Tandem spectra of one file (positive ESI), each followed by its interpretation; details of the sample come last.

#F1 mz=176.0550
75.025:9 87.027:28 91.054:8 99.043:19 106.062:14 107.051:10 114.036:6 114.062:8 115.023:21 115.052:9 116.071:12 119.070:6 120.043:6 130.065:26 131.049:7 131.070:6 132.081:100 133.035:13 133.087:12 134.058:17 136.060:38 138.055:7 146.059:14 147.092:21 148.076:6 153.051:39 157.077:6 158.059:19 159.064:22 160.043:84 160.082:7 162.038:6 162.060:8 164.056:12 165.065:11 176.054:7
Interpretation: By mass alone: 116.071 C5H10NO2+. Retention 2.0 min.

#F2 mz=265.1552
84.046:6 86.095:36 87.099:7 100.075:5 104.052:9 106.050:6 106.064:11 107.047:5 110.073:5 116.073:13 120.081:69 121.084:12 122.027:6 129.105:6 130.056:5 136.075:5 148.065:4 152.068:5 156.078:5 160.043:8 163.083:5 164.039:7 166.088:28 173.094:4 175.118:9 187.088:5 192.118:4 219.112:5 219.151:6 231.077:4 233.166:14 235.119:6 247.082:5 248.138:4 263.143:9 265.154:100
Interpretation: Fragment formulas: 166.088 C9H12NO2+, 120.081 C8H10N+, 106.064 C7H8N+, 86.095 C5H12N+. Ion C14H21N2O3+, likely [M+H]+ of C14H20N2O3; structure open. Likely class: Carboxylic acids and derivatives. Estimated probability 0.85. Retention 2.1 min.
Candidates for C14H20N2O3 [M+H]+, with the chance of each: 2-(5-aminopentanoylamino)-3-phenylpropanoic acid, NCCCCC(=O)NC(Cc1ccccc1)C(=O)O, p=14% | other, p=86%

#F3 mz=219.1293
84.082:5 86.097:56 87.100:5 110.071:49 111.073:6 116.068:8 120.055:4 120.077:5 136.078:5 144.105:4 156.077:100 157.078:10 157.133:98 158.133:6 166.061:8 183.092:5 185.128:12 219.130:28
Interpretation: By mass alone: 86.097 C5H12N+, 84.082 C5H10N+. Retention 1.8 min.

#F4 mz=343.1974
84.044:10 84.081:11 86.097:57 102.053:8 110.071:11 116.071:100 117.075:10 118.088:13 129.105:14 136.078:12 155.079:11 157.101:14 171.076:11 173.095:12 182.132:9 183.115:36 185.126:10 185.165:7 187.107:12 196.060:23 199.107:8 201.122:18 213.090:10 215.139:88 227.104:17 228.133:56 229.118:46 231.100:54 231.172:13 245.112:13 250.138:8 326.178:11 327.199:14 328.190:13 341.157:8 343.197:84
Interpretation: Ion formula probably C15H27N4O5+. A better scan would help confirm this. Estimated probability 0.81. Retention 1.9 min.
Candidates for C15H26N4O5 [M+H]+, with the chance of each: Asn-Pro-Ile, CCC(C)C(NC(=O)C1CCCN1C(=O)C(N)CC(N)=O)C(=O)O, p=14% | Asn-Pro-Leu, CC(C)CC(NC(=O)C1CCCN1C(=O)C(N)CC(N)=O)C(=O)O, p=4% | other, p=82%

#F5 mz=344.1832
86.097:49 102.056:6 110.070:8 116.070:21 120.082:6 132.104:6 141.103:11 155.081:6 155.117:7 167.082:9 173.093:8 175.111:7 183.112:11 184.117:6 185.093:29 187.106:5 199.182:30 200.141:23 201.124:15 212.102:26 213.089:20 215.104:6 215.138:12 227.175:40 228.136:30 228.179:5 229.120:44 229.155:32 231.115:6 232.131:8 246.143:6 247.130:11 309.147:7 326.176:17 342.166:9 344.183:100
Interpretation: Precursor loses H2O + NH3 to 309.147, C5H7NO3 to 215.138, C8H13NO5 to 141.103. Ion formula probably C15H26N3O6+. A better scan would help confirm this. Estimated probability 0.74. Retention 2.0 min.

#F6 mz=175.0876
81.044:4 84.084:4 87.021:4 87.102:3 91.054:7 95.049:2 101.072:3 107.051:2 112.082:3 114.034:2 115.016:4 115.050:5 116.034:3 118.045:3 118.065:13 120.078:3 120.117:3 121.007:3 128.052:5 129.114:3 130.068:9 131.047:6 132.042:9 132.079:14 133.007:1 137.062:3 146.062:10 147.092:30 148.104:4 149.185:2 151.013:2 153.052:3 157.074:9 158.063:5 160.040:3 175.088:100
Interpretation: Precursor loses CO to 147.092. The ion is C10H11N2O+. A better scan would help confirm this. Retention 2.1 min.

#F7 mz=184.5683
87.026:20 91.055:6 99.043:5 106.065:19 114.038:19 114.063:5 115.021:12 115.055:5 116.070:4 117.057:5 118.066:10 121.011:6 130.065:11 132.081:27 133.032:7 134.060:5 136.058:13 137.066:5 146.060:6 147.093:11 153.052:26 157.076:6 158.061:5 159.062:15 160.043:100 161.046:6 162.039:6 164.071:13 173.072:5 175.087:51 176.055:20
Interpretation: No confident match or formula. Retention 1.9 min.

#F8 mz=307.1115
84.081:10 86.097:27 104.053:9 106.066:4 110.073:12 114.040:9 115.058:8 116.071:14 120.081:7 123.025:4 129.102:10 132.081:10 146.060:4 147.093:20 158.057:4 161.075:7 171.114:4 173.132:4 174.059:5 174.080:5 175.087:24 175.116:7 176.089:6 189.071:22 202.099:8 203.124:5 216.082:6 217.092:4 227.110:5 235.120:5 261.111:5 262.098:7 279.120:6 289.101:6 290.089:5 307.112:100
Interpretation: Precursor loses H2O to 289.101. Ion formula probably C15H19N2O3S+. Another ion of the same compound would help confirm this. Estimated probability 0.55. Retention 2.0 min.

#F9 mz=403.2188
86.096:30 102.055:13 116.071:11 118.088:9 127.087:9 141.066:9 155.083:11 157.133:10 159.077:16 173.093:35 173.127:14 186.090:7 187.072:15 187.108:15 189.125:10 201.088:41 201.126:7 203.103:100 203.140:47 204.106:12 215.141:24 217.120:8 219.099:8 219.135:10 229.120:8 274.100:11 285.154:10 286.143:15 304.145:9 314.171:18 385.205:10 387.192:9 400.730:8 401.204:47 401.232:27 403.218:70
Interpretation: Fragment formulas: 314.171 C14H24N3O5+, 203.140 C9H19N2O3+, 203.103 C8H15N2O4+, 201.088 C8H13N2O4+, 173.093 C7H13N2O3+, 86.096 C5H12N+. Ion formula probably C17H31N4O7+. Estimated probability 0.58. Retention 1.9 min.
Candidates for C17H30N4O7 [M+H]+, with the chance of each: CC(O)CN1CCN(CC(=O)O)C=CN(CC(=O)O)CCN(CC(=O)O)CC1, p=6% | CC(C)CC(NC(=O)C(C)NC(=O)C(N)CCC(=O)O)C(=O)NC(C)C(=O)O (in silico), p=4% | other, p=90%

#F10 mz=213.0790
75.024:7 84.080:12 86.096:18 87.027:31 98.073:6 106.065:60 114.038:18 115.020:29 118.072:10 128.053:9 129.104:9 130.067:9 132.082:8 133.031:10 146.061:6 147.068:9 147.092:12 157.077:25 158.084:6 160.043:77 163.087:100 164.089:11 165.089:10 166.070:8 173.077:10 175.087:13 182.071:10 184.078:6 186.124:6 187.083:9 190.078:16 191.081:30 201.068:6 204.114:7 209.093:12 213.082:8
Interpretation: By mass alone: 86.096 C5H12N+, 84.080 C5H10N+. Retention 2.1 min.

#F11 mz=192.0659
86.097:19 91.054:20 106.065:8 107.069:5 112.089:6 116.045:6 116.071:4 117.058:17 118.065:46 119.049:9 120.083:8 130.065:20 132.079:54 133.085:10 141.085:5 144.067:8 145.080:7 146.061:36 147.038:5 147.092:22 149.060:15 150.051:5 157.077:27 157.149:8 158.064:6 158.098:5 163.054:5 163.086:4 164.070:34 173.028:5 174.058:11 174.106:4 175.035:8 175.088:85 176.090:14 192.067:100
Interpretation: Precursor loses CO to 164.070, HNCO to 149.060, CH2O2 to 146.061, C2H2O3 to 118.065. Ion formula probably C10H10NO3+. Estimated probability 0.88. Retention 2.0 min.

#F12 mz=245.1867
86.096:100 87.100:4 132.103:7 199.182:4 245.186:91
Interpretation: Assigned ions: 132.103 C6H14NO2+, 86.096 C5H12N+. [M+H]+ of C12H24N2O3; a weak lead is H-Leu-Ile-OH, CCC(C)C(NC(=O)C(N)CC(C)C)C(=O)O or something close to it. Likely class: Carboxylic acids and derivatives. Estimated probability 0.52. Retention 2.1 min.
Candidates for C12H24N2O3 [M+H]+, with the chance of each: Isoleucylisoleucine, CCC(C)C(N)C(=O)NC(C(=O)O)C(C)CC, p=6% | Leucylleucine, CC(C)CC(N)C(=O)NC(CC(C)C)C(=O)O, p=5% | H-Leu-Ile-OH, CCC(C)C(NC(=O)C(N)CC(C)C)C(=O)O, p=5% | H-Ile-Leu-OH, CCC(C)C(N)C(=O)NC(CC(C)C)C(=O)O, p=4% | other, p=80%

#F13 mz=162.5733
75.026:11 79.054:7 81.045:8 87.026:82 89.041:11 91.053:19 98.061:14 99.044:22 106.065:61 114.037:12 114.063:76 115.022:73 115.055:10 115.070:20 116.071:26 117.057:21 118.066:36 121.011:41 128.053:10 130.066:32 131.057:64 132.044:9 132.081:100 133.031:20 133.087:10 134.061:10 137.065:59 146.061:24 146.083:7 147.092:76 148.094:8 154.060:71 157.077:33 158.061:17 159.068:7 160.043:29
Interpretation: Not annotated. Retention 2.1 min.

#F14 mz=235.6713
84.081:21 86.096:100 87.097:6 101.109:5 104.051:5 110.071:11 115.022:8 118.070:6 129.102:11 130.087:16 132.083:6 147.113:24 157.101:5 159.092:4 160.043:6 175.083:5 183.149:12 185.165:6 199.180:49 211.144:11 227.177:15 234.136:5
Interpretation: Unknown. Retention 2.2 min.

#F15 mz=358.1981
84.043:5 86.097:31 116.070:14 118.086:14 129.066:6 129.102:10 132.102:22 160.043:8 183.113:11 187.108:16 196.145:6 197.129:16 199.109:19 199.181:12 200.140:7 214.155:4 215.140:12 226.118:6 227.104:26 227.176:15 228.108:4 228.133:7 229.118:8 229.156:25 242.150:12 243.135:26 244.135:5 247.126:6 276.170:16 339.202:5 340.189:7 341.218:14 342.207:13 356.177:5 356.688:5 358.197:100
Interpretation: Precursor loses H2O to 340.189, C5H7NO3 to 229.156, C6H10O5 to 196.145. Peaks explained: 227.104 C10H15N2O4+, 86.097 C5H12N+. Ion formula probably C16H28N3O6+. Estimated probability 0.60. Retention 2.1 min.

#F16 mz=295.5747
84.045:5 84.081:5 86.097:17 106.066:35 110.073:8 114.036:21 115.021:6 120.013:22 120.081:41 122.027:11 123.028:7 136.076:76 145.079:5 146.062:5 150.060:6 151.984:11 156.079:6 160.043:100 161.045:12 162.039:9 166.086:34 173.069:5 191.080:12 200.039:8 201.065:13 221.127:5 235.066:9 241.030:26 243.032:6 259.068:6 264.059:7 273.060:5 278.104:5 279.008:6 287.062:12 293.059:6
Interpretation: By mass alone: 86.097 C5H12N+, 84.081 C5H10N+, 84.045 C4H6NO+. Retention 2.1 min.

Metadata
Sample origin: Mus musculus
Acquired on: maXis
Preparation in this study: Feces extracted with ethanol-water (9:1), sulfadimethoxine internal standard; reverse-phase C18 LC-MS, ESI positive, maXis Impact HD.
Treatment: high-fat diet
Genotype: Cd8a knockout
Antibiotics: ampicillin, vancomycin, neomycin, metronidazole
Time: 11 months
Material: feces
Extract: ethanol-water (9:1)
Strain: C57Bl/6
Method: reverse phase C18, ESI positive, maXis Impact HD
Health: NASH, obesity, HCC,CD8KO, ABX
Study: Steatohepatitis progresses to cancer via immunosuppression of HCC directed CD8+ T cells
